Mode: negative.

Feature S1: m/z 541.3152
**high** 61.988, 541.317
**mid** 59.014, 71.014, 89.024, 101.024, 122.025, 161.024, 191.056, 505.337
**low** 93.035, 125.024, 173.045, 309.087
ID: Low-mass fragments fit 125.024 C6H5O3-, 101.024 C4H5O3-, 93.035 C6H5O-, 89.024 C3H5O3-, 71.014 C3H3O2-, 59.014 C2H3O2-. CE 27.5.

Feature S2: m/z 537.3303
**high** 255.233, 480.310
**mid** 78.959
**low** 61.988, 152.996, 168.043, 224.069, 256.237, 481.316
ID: C25H50N2O8P-; most likely C25H51N2O8P as [M-H]-. No structure assigned. Estimated probability 0.84. CE 27.5.
Possible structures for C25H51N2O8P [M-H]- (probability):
CCCCCCCCCCCCCCCC(=O)OCC(COP(=O)(O)OCCN(C)C)OC(=O)NC (in silico) (15%)
none of these (85%)
Peaks:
78.959 = O3P-
152.996 = C3H6O5P-
224.069 = C7H15NO5P-
255.233 = C16H31O2-
480.310 = C23H47NO7P- (loss of C2H3NO)

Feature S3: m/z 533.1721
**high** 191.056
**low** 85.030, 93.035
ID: Best ion formula, uncertain: C19H33O17-. Estimated probability 0.82. CE 27.5.
Peaks:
85.030 = C4H5O2-
191.056 = C7H11O6-

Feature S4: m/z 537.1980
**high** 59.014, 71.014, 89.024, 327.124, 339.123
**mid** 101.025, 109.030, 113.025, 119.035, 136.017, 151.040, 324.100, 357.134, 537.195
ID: Likely COc1cc(C(O)C2COC(c3ccc(OC4OC(CO)C(O)C(O)C4O)c(OC)c3)C2CO)ccc1O or a close isomer (C26H34O12, [M-H]-). Likely class: Lignan glycosides. Estimated probability 0.70. CE 27.5.
Peaks:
59.014 = C2H3O2-
71.014 = C3H3O2-
89.024 = C3H5O3-
101.025 = C4H5O3-
109.030 = C6H5O2-
113.025 = C5H5O3-
119.035 = C4H7O4-
136.017 = C7H4O3-•
151.040 = C8H7O3-
327.124 = C19H19O5-
537.195 = C26H33O12- precursor

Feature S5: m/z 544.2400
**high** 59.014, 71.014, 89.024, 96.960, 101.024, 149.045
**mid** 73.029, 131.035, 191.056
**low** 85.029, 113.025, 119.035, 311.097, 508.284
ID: Best ion formula, uncertain: C25H38NO12-. Estimated probability 0.63. CE 27.5.
Peaks:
59.014 = C2H3O2-
71.014 = C3H3O2-
73.029 = C3H5O2-
85.029 = C4H5O2-
89.024 = C3H5O3-
101.024 = C4H5O3-
113.025 = C5H5O3-
119.035 = C4H7O4-
131.035 = C5H7O4-
149.045 = C5H9O5-
191.056 = C7H11O6-

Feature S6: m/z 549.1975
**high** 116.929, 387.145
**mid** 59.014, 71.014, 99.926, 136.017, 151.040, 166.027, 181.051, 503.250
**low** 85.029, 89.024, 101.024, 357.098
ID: C27H33O12-; most likely C27H34O12 as [M-H]-. No structure assigned. Estimated probability 0.93. CE 27.5.
Possible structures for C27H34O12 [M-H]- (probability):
Eucommin A, COc1cc(C2OCC3C(c4cc(OC)c(OC5OC(CO)C(O)C(O)C5O)c(OC)c4)OCC23)ccc1O (16%)
Isoeucommin A, COc1cc(C2OCC3C(c4cc(OC)c(O)c(OC)c4)OCC23)ccc1OC1OC(CO)C(O)C(O)C1O (6%)
none of these (78%)
Peaks:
59.014 = C2H3O2-
71.014 = C3H3O2-
85.029 = C4H5O2-
89.024 = C3H5O3-
101.024 = C4H5O3-
136.017 = C7H4O3-•
151.040 = C8H7O3-
166.027 = C8H6O4-•
181.051 = C9H9O4-
357.098 = C19H17O7-
387.145 = C21H23O7-

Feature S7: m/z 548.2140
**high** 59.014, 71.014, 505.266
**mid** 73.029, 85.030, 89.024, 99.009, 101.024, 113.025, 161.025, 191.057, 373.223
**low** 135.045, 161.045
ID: Best ion formula, uncertain: C27H34NO11-. Estimated probability 0.60. CE 27.5.
Peaks:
59.014 = C2H3O2-
71.014 = C3H3O2-
73.029 = C3H5O2-
85.030 = C4H5O2-
89.024 = C3H5O3-
99.009 = C4H3O3-
101.024 = C4H5O3-
113.025 = C5H5O3-
135.045 = C8H7O2-
161.025 = C9H5O3-
161.045 = C6H9O5-
191.057 = C7H11O6-

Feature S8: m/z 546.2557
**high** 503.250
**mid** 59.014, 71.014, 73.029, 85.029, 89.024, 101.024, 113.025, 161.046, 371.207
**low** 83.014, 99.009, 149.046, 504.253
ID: C25H40NO12-; most likely C25H41NO12 as [M-H]-. No structure assigned. Estimated probability 0.78. CE 27.5.
Peaks:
59.014 = C2H3O2-
71.014 = C3H3O2-
73.029 = C3H5O2-
83.014 = C4H3O2-
85.029 = C4H5O2-
89.024 = C3H5O3-
99.009 = C4H3O3-
101.024 = C4H5O3-
113.025 = C5H5O3-
149.046 = C5H9O5-
161.046 = C6H9O5-
503.250 = C24H39O11- (loss of HNCO)

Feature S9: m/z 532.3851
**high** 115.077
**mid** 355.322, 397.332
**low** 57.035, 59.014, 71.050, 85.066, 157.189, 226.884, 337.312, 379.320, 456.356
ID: Best ion formula, uncertain: C28H54NO8-. Estimated probability 0.55. CE 27.5.
Peaks:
59.014 = C2H3O2-
85.066 = C5H9O-
115.077 = C6H11O2-
355.322 = C22H43O3-
397.332 = C24H45O4-

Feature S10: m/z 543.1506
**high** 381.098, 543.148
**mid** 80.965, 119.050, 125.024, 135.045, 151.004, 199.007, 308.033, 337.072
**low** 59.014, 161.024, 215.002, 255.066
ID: Losses from the precursor: C6H10O5 to 381.098. Low-mass fragments fit 125.024 C6H5O3-, 59.014 C2H3O2-. Candidate ion formulas, none certain: C19H31N2O14S- (score 0.09, explains 97%). CE 27.5.

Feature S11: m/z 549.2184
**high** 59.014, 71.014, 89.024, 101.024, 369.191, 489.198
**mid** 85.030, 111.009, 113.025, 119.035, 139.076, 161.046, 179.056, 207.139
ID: C24H37O14-; most likely C22H34O12 as [M+CH3COO]-. No structure assigned. Estimated probability 0.73. CE 27.5.
Peaks:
59.014 = C2H3O2-
71.014 = C3H3O2-
85.030 = C4H5O2-
89.024 = C3H5O3-
101.024 = C4H5O3-
111.009 = C5H3O3-
113.025 = C5H5O3-
119.035 = C4H7O4-
139.076 = C8H11O2-
161.046 = C6H9O5-
179.056 = C6H11O6-
207.139 = C13H19O2-
489.198 = C22H33O12- (loss of C2H4O2)

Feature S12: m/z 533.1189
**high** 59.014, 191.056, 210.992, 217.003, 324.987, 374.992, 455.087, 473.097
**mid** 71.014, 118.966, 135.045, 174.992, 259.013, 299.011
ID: Low-mass fragments fit 71.014 C3H3O2-, 59.014 C2H3O2-. CE 27.5.

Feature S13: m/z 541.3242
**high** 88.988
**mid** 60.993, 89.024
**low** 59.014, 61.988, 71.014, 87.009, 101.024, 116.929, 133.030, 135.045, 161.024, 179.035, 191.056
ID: Low-mass fragments fit 89.024 C3H5O3-, 59.014 C2H3O2-. Candidate ion formulas, none certain: C26H45N4O8- (score 0.35, explains 80%). CE 27.5.

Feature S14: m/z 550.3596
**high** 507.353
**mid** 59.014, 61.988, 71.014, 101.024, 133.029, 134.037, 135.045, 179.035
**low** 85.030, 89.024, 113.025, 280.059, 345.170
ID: Best ion formula, uncertain: C27H52NO10-. Estimated probability 0.60. CE 27.5.
Peaks:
59.014 = C2H3O2-
71.014 = C3H3O2-
85.030 = C4H5O2-
89.024 = C3H5O3-
101.024 = C4H5O3-
113.025 = C5H5O3-
133.029 = C8H5O2-
134.037 = C8H6O2-•
135.045 = C8H7O2-
179.035 = C9H7O4-
507.353 = C26H51O9- (loss of HNCO)

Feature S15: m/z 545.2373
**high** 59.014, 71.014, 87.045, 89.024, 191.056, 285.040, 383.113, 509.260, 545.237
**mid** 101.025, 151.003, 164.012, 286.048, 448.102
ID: Losses from the precursor: HCl to 509.260. Low-mass fragments fit 101.025 C4H5O3-, 89.024 C3H5O3-, 87.045 C4H7O2-, 71.014 C3H3O2-, 59.014 C2H3O2-. CE 27.5.

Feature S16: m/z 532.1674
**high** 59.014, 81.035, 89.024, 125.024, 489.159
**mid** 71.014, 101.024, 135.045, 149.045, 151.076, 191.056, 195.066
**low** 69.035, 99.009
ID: Best ion formula, uncertain: C22H30NO14-. Estimated probability 0.87. CE 27.5.
Peaks:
59.014 = C2H3O2-
69.035 = C4H5O-
71.014 = C3H3O2-
81.035 = C5H5O-
89.024 = C3H5O3-
99.009 = C4H3O3-
101.024 = C4H5O3-
125.024 = C6H5O3-
135.045 = C8H7O2-
149.045 = C5H9O5-
151.076 = C9H11O2-
191.056 = C7H11O6-
195.066 = C10H11O4-

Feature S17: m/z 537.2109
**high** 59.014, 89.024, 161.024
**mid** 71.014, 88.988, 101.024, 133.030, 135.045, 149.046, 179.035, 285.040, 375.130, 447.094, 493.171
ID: Low-mass fragments fit 149.046 C5H9O5-, 101.024 C4H5O3-, 89.024 C3H5O3-, 71.014 C3H3O2-, 59.014 C2H3O2-. CE 27.5.

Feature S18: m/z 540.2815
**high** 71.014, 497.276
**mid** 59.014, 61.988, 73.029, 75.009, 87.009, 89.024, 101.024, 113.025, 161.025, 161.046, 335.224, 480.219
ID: Best ion formula, uncertain: C27H42NO10-. Estimated probability 0.87. CE 27.5.
Peaks:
59.014 = C2H3O2-
71.014 = C3H3O2-
73.029 = C3H5O2-
75.009 = C2H3O3-
87.009 = C3H3O3-
89.024 = C3H5O3-
101.024 = C4H5O3-
113.025 = C5H5O3-
161.025 = C9H5O3-
161.046 = C6H9O5-
335.224 = C20H31O4-
497.276 = C26H41O9- (loss of HNCO)

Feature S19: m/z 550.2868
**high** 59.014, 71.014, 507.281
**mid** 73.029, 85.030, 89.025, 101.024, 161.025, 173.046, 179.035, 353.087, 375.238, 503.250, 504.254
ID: Best ion formula, uncertain: C25H44NO12-. Estimated probability 0.65. CE 27.5.
Peaks:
59.014 = C2H3O2-
71.014 = C3H3O2-
73.029 = C3H5O2-
85.030 = C4H5O2-
89.025 = C3H5O3-
101.024 = C4H5O3-
161.025 = C9H5O3-
173.046 = C7H9O5-
179.035 = C9H7O4-
503.250 = C24H39O11- (loss of CH5NO)
507.281 = C24H43O11- (loss of HNCO)

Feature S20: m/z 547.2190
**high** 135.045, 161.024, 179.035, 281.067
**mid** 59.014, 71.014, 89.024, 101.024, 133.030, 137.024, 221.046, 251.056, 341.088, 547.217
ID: [M-H]- of C28H36O11; a weak lead is CC1=CC(=O)CC(C)(C)C1(O)C=CC(C)OC1OC(COC(=O)C=Cc2ccc(O)c(O)c2)C(O)C(O)C1O or something close to it. Estimated probability 0.50. CE 27.5.
Possible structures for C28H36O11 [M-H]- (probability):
CC1=CC(=O)CC(C)(C)C1(O)C=CC(C)OC1OC(COC(=O)C=Cc2ccc(O)c(O)c2)C(O)C(O)C1O (19%)
CC(=O)C=CC1=C(C)C(O)C(OC2OC(COC(=O)C=Cc3ccc(O)c(O)c3)C(O)C(O)C2O)CC1(C)C (16%)
none of these (65%)
Peaks:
59.014 = C2H3O2-
71.014 = C3H3O2-
89.024 = C3H5O3-
101.024 = C4H5O3-
133.030 = C8H5O2-
135.045 = C8H7O2-
137.024 = C7H5O3-
161.024 = C9H5O3-
179.035 = C9H7O4-
221.046 = C11H9O5-
251.056 = C12H11O6-
281.067 = C13H13O7-
341.088 = C15H17O9-
547.217 = C28H35O11- precursor

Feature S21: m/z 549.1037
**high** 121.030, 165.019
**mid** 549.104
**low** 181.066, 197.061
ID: [M-H]- of C28H22O12; a weak lead is O=C(O)c1ccc(C(=O)OCCOC(=O)c2ccc(C(=O)OCCOC(=O)c3ccc(C(=O)O)cc3)cc2)cc1 or something close to it. Estimated probability 0.50. CE 27.5.
Possible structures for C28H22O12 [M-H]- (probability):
O=C(O)c1ccc(C(=O)OCCOC(=O)c2ccc(C(=O)OCCOC(=O)c3ccc(C(=O)O)cc3)cc2)cc1 (38%)
none of these (62%)
Peaks:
121.030 = C7H5O2-
165.019 = C8H5O4-
549.104 = C28H21O12- precursor

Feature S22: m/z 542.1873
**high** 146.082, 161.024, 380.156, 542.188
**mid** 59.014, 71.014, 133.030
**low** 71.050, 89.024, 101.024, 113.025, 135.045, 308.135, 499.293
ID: Best ion formula, uncertain: C24H32NO13-. Estimated probability 0.60. CE 27.5.
Peaks:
59.014 = C2H3O2-
71.014 = C3H3O2-
71.050 = C4H7O-
89.024 = C3H5O3-
101.024 = C4H5O3-
133.030 = C8H5O2-
135.045 = C8H7O2-
146.082 = C6H12NO3-
161.024 = C9H5O3-
308.135 = C12H22NO8-
380.156 = C15H26NO10-
542.188 = C24H32NO13- precursor

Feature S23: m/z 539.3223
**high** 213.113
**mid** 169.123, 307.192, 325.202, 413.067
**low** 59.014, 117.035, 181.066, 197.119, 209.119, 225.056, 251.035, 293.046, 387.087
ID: Best ion formula, uncertain: C29H47O9-. Estimated probability 0.84. CE 27.5.
Peaks:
117.035 = C8H5O-
169.123 = C10H17O2-
181.066 = C13H9O-
209.119 = C12H17O3-
213.113 = C11H17O4-
225.056 = C14H9O3-
307.192 = C18H27O4-

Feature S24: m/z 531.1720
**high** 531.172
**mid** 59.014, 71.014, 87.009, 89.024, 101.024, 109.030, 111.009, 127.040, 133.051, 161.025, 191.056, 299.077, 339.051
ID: C23H31O14-; most likely C23H32O14 as [M-H]-. No structure assigned. Estimated probability 0.85. CE 27.5.
Peaks:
59.014 = C2H3O2-
71.014 = C3H3O2-
87.009 = C3H3O3-
89.024 = C3H5O3-
101.024 = C4H5O3-
109.030 = C6H5O2-
111.009 = C5H3O3-
127.040 = C6H7O3-
133.051 = C5H9O4-
161.025 = C9H5O3-
191.056 = C7H11O6-
299.077 = C13H15O8-
531.172 = C23H31O14- precursor

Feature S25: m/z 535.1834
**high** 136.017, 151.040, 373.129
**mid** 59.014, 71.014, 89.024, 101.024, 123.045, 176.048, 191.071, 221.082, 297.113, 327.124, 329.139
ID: C26H31O12-; most likely C26H32O12 as [M-H]-. No structure assigned. Estimated probability 0.71. CE 27.5.
Possible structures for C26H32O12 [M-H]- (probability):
1-Hydroxypinoresinol 1-O-glucoside, COc1cc(C2OCC3(OC4OC(CO)C(O)C(O)C4O)C(c4ccc(O)c(OC)c4)OCC23)ccc1O (19%)
COc1cc(C2OC(O)C3C(c4ccc(OC5OC(CO)C(O)C(O)C5O)c(OC)c4)OCC23)ccc1O (13%)
4beta-[(beta-glucopyranosyl)hydroxy]-pinoresinol, COc1cc(C2OC(OC3OC(CO)C(O)C(O)C3O)C3C(c4ccc(O)c(OC)c4)OCC23)ccc1O (6%)
none of these (62%)
Peaks:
59.014 = C2H3O2-
71.014 = C3H3O2-
89.024 = C3H5O3-
101.024 = C4H5O3-
123.045 = C7H7O2-
136.017 = C7H4O3-•
151.040 = C8H7O3-
176.048 = C10H8O3-•
191.071 = C11H11O3-
221.082 = C12H13O4-
297.113 = C18H17O4-
327.124 = C19H19O5-
329.139 = C19H21O5-

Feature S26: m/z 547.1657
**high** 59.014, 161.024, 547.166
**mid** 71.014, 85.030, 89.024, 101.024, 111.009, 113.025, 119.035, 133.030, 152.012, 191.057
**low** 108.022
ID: Candidate ion formulas, none certain: C23H31O15- (score 0.50, explains 90%). If C23H31O15-: fragment formulas: 191.057 C7H11O6-, 161.024 C9H5O3-, 133.030 C8H5O2-, 119.035 C4H7O4-, 113.025 C5H5O3-, 111.009 C5H3O3-, 101.024 C4H5O3-, 89.024 C3H5O3-, 85.030 C4H5O2-, 71.014 C3H3O2-, 59.014 C2H3O2-. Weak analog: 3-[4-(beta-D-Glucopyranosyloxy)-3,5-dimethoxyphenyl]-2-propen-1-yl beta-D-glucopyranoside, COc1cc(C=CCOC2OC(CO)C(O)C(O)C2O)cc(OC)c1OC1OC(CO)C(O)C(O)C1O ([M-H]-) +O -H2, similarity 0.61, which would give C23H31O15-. CE 27.5.

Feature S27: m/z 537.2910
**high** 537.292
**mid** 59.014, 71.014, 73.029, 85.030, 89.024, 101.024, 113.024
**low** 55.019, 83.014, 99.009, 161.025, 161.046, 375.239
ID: Best ion formula, uncertain: C25H45O12-. Estimated probability 0.81. CE 27.5.
Peaks:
55.019 = C3H3O-
59.014 = C2H3O2-
71.014 = C3H3O2-
73.029 = C3H5O2-
83.014 = C4H3O2-
85.030 = C4H5O2-
89.024 = C3H5O3-
99.009 = C4H3O3-
101.024 = C4H5O3-
113.024 = C5H5O3-
161.025 = C9H5O3-
161.046 = C6H9O5-
375.239 = C19H35O7-
537.292 = C25H45O12- precursor

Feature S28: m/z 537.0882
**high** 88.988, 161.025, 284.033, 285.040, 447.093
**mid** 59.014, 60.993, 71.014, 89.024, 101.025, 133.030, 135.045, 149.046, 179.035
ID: Best ion formula, uncertain: C23H21O15-. Estimated probability 0.83. CE 27.5.
Peaks:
59.014 = C2H3O2-
60.993 = CHO3-
71.014 = C3H3O2-
88.988 = C2HO4-
89.024 = C3H5O3-
101.025 = C4H5O3-
133.030 = C8H5O2-
135.045 = C8H7O2-
149.046 = C5H9O5-
161.025 = C9H5O3-
179.035 = C9H7O4-
284.033 = C15H8O6-•
285.040 = C15H9O6-
447.093 = C21H19O11- (loss of C2H2O4)

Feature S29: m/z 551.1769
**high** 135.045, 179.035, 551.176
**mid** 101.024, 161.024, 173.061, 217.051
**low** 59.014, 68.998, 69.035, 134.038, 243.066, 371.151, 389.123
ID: [M-H]- of C26H32O13; a weak lead is COC(=O)C1=COC(OC2OC(CO)C(O)C(O)C2O)C2C1CC(OC(=O)C=Cc1ccc(O)c(O)c1)C2C or something close to it. Estimated probability 0.51. CE 27.5.
Possible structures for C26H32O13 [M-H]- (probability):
C=CC1C(OC2OC(CO)C(O)C(O)C2O)OC=C(C(=O)OC)C1CCOC(=O)C=Cc1ccc(O)c(O)c1 (30%)
COC(=O)C1=COC(OC2OC(CO)C(O)C(O)C2O)C2C1CC(OC(=O)C=Cc1ccc(O)c(O)c1)C2C (3%)
none of these (67%)
Peaks:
59.014 = C2H3O2-
68.998 = C3HO2-
69.035 = C4H5O-
101.024 = C4H5O3-
135.045 = C8H7O2-
161.024 = C9H5O3-
173.061 = C11H9O2-
179.035 = C9H7O4-
217.051 = C12H9O4-
243.066 = C14H11O4-
371.151 = C21H23O6-
551.176 = C26H31O13- precursor
